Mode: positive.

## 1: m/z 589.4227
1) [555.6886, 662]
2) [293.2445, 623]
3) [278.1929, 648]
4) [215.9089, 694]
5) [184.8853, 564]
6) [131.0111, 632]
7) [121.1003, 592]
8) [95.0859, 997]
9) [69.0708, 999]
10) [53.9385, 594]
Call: Ion formula probably C32H62O7P+. This scan alone may not settle the call. It comes off at 1209 s.

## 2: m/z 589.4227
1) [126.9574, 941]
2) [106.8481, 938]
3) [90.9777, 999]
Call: Ion formula probably C32H62O7P+. This scan alone may not settle the call. It comes off at 1222 s.

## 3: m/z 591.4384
1) [560.9413, 583]
2) [331.9555, 583]
3) [314.2151, 596]
4) [232.1840, 472] <C16H24O+•>
5) [95.0860, 740] <C7H11+>
6) [89.0600, 539]
7) [81.0706, 782] <C6H9+>
8) [67.0551, 757] <C5H7+>
9) [59.0667, 483]
10) [57.0708, 999] <C4H9+>
Call: Ion formula probably C37H60NaO4+. This ion alone may not settle the call. Confidence 0.52. It comes off at 1212 s.

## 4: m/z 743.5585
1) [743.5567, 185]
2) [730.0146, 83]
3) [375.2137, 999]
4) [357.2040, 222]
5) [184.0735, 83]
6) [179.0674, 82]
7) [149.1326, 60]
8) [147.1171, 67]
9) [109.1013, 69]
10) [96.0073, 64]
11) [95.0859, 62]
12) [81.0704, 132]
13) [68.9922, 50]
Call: Small ions: 147.1171 C11H15+, 109.1013 C8H13+, 95.0859 C7H11+, 81.0704 C6H9+. Formula: undetermined. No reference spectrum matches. It comes off at 1220 s.

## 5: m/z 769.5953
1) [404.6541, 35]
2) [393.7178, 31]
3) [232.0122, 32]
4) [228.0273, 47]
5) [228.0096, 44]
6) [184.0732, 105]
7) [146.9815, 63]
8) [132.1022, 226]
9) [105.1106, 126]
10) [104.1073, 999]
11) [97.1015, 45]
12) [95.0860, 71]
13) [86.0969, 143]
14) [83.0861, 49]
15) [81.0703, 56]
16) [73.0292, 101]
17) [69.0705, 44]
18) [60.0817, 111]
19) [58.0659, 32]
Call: Small ions: 132.1022 C6H14NO2+, 104.1073 C5H14NO+, 95.0860 C7H11+, 86.0969 C5H12N+, 81.0703 C6H9+, 73.0292 C3H5O2+. Formula: undetermined. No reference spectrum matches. It comes off at 1232 s.

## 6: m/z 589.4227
1) [134.0492, 974]
2) [109.1012, 999] <C8H13+>
3) [101.0334, 934]
4) [81.0704, 761] <C6H9+>
5) [65.0230, 719] <CH5O3+>
Call: [M+H-H2O]+ of C32H63O8P; probably CCCCCCCCCCCCCC(=O)OCC(COP(=O)(O)OC)OC(=O)CCCCCCCCCCCCC or a near isomer. Confidence 0.81. It comes off at 1225 s.

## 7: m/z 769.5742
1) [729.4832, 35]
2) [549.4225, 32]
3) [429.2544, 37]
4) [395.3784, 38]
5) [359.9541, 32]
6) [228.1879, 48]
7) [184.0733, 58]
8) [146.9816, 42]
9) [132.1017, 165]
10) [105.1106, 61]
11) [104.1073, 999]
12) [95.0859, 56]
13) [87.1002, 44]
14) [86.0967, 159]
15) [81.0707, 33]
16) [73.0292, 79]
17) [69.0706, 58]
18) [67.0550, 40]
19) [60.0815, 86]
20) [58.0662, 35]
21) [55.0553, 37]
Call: Small ions: 104.1073 C5H14NO+, 95.0859 C7H11+, 86.0967 C5H12N+, 73.0292 C3H5O2+, 69.0706 C5H9+. Formula: undetermined. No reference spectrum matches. It comes off at 1231 s.

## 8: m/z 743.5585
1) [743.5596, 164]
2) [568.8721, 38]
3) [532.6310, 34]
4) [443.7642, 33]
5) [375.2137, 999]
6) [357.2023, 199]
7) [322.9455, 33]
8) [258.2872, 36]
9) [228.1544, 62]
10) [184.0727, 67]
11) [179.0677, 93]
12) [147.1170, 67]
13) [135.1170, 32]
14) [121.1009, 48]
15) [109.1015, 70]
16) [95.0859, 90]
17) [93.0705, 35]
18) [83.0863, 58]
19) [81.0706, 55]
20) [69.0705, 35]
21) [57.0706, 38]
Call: Small ions: 147.1170 C11H15+, 109.1015 C8H13+, 95.0859 C7H11+, 81.0706 C6H9+. Formula: undetermined. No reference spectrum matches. It comes off at 1223 s.

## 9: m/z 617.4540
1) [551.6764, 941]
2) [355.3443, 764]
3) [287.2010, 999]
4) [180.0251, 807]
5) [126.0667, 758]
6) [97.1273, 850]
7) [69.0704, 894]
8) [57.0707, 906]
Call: Ion formula probably C34H66O7P+. This scan alone may not settle the call. It comes off at 1222 s.

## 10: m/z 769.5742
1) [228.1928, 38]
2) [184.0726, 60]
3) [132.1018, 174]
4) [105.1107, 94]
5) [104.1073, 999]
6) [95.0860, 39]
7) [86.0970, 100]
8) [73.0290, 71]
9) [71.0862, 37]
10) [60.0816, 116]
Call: Small ions: 104.1073 C5H14NO+, 86.0970 C5H12N+, 73.0290 C3H5O2+. Formula: undetermined. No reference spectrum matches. It comes off at 1227 s.

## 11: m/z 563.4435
1) [404.7507, 424]
2) [209.1172, 999] <C12H17O3+>
3) [195.0988, 771]
4) [192.9264, 397]
5) [153.0089, 374]
6) [134.1024, 377]
7) [119.0135, 367]
8) [95.0858, 376] <C7H11+>
9) [83.0862, 359] <C6H11+>
10) [81.0705, 407] <C6H9+>
11) [69.0705, 433] <C5H9+>
12) [57.0708, 849] <C4H9+>
13) [54.0287, 398]
Call: Likely formula C36H60O3 ([M+Na]+, ion C36H60NaO3+). Likely class: Steroids and steroid derivatives. This scan alone may not settle the call. Confidence 0.74. It comes off at 1228 s.
Structure candidates for C36H60O3 [M+Na]+, most likely first: CC(=O)CCCCCCC(=O)OC1CCC2(C)C(=CCC3C2CCC2(C)C(C(C)CCCC(C)C)CCC32)C1 0.12; CC(C)CCCC(C)C1CCC2C3CC=C4CC(OC(=O)CCCCCCCC=O)CCC4(C)C3CCC12C 0.11; none of these 0.77

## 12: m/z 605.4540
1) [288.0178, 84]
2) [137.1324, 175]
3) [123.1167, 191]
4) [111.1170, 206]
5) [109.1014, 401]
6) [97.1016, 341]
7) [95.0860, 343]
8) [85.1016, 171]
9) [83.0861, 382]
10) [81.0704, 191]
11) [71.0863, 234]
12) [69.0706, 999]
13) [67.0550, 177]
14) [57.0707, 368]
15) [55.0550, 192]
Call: Formula candidates: C33H66O7P+, score 0.67. Top candidate: [M+H]+ of C33H65O7P. Under C33H66O7P+: main product ions: 137.1324 C10H17+, 123.1167 C9H15+, 111.1170 C8H15+, 109.1014 C8H13+, 97.1016 C7H13+, 95.0860 C7H11+, 85.1016 C6H13+, 83.0861 C6H11+, 81.0704 C6H9+, 71.0863 C5H11+, 69.0706 C5H9+, 67.0550 C5H7+, 57.0707 C4H9+, 55.0550 C4H7+. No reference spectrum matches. It comes off at 1207 s.

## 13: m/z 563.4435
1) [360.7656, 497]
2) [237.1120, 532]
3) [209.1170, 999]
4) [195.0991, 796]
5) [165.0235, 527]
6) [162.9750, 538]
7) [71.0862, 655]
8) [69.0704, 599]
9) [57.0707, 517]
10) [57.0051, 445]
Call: Ion formula probably C36H60NaO3+. This scan alone may not settle the call. It comes off at 1232 s.

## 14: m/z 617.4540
1) [474.4238, 521]
2) [306.9817, 458]
3) [109.1009, 577] <C8H13+>
4) [107.0858, 510] <C8H11+>
5) [95.0861, 624] <C7H11+>
6) [81.0704, 739] <C6H9+>
7) [69.0707, 999] <C5H9+>
8) [57.0708, 652] <C4H9+>
9) [55.0552, 626] <C4H7+>
Call: Tentatively the lipid PA 31:0 (C34H67O8P, [M+H-H2O]+). This scan alone may not settle the call. Confidence 0.67. It comes off at 1219 s.

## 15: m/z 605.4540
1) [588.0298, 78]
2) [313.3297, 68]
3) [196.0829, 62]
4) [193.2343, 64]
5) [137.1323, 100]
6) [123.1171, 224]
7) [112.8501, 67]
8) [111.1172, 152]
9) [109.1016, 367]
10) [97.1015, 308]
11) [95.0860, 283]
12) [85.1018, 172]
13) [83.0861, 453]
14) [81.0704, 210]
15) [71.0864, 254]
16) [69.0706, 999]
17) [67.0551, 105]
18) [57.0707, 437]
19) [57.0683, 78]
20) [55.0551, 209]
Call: Small ions: 123.1171 C9H15+, 111.1172 C8H15+, 109.1016 C8H13+, 97.1015 C7H13+, 95.0860 C7H11+, 85.1018 C6H13+, 83.0861 C6H11+, 81.0704 C6H9+, 69.0706 C5H9+. Formula: undetermined. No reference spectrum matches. It comes off at 1209 s.

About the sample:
Organism or sample type: Homo sapiens
Mass spectrometer: Q Exactive Plus
Extract: MTBE/methanol
Material: blood plasma
Project: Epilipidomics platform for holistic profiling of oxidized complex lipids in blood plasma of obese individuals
